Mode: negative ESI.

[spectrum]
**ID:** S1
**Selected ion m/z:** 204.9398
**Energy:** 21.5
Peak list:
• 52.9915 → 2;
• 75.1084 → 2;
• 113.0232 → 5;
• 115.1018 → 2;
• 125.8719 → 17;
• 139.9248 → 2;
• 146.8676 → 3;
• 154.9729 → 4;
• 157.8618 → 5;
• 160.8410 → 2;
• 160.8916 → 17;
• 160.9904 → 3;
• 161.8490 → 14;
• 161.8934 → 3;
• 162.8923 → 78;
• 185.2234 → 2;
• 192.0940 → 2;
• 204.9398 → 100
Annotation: Likely inorganic or metal-containing ion. Estimated probability 0.80. RT 1928 s.

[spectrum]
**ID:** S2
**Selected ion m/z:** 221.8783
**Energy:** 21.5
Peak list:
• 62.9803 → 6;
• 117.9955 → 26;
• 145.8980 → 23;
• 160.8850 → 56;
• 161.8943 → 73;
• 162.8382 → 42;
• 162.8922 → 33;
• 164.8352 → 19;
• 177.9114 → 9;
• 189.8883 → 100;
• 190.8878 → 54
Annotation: Likely inorganic or metal-containing ion. Estimated probability 0.80. RT 1928 s.

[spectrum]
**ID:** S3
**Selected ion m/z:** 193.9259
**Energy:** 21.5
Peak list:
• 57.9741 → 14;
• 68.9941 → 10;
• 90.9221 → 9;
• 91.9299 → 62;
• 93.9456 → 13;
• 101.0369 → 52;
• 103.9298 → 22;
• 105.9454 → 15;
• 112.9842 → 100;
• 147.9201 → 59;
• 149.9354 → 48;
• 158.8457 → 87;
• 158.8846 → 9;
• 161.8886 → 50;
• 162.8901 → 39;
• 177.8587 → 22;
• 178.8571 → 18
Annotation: Likely inorganic or metal-containing ion. Estimated probability 0.80. The spectrum may be mixed. RT 1929 s.

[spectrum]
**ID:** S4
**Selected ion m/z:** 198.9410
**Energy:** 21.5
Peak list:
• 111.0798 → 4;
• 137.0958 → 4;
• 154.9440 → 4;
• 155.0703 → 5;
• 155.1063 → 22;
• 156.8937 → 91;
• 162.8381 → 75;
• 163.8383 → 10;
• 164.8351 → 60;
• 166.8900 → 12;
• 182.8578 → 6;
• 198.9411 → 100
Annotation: Likely inorganic or metal-containing ion. Estimated probability 0.80. The spectrum may be mixed. RT 1929 s.

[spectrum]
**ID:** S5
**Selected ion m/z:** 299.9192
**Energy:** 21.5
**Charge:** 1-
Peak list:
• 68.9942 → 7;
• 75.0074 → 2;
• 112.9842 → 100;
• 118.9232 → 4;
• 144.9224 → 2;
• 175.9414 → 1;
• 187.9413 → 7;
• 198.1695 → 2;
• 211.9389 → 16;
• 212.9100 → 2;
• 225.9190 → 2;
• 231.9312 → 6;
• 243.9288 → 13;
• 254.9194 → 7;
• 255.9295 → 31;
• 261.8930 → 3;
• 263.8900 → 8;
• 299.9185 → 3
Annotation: Likely inorganic or metal-containing ion. Estimated probability 0.80. RT 1929 s.

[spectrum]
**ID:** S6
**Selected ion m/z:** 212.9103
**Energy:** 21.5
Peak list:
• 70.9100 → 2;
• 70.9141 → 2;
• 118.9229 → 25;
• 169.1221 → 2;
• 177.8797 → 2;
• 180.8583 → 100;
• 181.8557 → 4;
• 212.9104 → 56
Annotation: Likely inorganic or metal-containing ion. Estimated probability 0.80. The spectrum may be mixed. RT 1930 s.

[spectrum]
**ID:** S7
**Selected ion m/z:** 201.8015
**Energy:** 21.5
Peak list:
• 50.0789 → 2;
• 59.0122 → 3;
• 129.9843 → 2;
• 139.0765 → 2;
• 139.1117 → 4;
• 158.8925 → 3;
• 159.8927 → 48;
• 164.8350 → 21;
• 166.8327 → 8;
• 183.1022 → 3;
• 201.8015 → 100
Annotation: Likely inorganic or metal-containing ion. Estimated probability 0.80. The spectrum may be mixed. RT 1930 s.

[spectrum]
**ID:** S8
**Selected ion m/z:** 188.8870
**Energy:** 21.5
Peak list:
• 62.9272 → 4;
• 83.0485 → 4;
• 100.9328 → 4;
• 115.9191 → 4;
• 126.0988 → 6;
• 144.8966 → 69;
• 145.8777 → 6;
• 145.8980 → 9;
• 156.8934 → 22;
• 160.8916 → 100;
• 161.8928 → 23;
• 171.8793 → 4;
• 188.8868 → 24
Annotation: Likely inorganic or metal-containing ion. Estimated probability 0.80. RT 1930 s.

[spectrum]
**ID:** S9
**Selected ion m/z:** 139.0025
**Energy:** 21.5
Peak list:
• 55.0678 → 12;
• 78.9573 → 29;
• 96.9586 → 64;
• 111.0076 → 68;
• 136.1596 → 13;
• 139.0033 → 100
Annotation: Ion C6H3O4-, likely [M-H]- of C6H4O4; structure open. The spectrum may be mixed. RT 1930 s.

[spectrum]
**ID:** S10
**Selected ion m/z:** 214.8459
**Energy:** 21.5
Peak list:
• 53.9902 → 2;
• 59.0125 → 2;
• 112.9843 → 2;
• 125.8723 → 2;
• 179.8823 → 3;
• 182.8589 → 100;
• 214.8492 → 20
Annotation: Likely inorganic or metal-containing ion. This scan alone may not settle the call. Estimated probability 0.78. The spectrum may be mixed. RT 1930 s.

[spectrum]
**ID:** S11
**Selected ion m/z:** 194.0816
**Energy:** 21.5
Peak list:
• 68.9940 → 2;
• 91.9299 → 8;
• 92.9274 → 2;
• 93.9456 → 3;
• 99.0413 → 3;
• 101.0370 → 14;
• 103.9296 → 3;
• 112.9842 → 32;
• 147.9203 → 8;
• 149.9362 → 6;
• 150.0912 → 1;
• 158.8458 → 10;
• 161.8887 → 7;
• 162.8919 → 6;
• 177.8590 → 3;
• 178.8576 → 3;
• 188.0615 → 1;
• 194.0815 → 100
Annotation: Likely inorganic or metal-containing ion. This scan alone may not settle the call. Estimated probability 0.78. RT 1931 s.

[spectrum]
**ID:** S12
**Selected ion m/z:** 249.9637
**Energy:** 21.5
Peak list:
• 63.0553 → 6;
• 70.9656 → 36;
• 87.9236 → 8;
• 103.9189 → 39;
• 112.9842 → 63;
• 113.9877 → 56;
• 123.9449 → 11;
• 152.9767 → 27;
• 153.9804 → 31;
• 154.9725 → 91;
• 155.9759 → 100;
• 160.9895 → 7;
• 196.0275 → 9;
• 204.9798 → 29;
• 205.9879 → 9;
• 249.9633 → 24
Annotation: Likely inorganic or metal-containing ion. Estimated probability 0.80. The spectrum may be mixed. RT 1932 s.

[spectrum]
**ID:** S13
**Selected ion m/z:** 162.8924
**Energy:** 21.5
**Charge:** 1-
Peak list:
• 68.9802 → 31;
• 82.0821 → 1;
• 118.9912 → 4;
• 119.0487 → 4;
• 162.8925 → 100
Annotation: Likely inorganic or metal-containing ion. This scan alone may not settle the call. Estimated probability 0.78. RT 1932 s.

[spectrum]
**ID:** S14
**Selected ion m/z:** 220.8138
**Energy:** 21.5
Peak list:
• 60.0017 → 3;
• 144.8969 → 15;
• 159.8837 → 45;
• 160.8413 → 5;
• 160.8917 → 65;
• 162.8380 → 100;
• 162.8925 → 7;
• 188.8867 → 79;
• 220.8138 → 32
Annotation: Likely inorganic or metal-containing ion. Estimated probability 0.80. The spectrum may be mixed. RT 1933 s.

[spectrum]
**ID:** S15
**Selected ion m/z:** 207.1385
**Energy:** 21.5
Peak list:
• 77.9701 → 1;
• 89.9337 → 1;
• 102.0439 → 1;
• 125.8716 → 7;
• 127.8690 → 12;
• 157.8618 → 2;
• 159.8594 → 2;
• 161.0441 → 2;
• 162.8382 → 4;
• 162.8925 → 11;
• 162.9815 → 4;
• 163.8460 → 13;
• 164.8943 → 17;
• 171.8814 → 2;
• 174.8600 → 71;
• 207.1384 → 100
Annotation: Likely inorganic or metal-containing ion. Estimated probability 0.80. The spectrum may be mixed. RT 1934 s.

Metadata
Organism: Solanum lycopersicum
Mass spectrometer: Thermo Q Exactive Plus Orbitrap
Preparation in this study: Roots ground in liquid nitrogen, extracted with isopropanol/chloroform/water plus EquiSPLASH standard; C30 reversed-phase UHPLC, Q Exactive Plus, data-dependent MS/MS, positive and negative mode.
Treatment: control (no waterlogging)
Method: C30 reversed phase, negative mode
Strain: Moneymaker
Material: roots
Extract: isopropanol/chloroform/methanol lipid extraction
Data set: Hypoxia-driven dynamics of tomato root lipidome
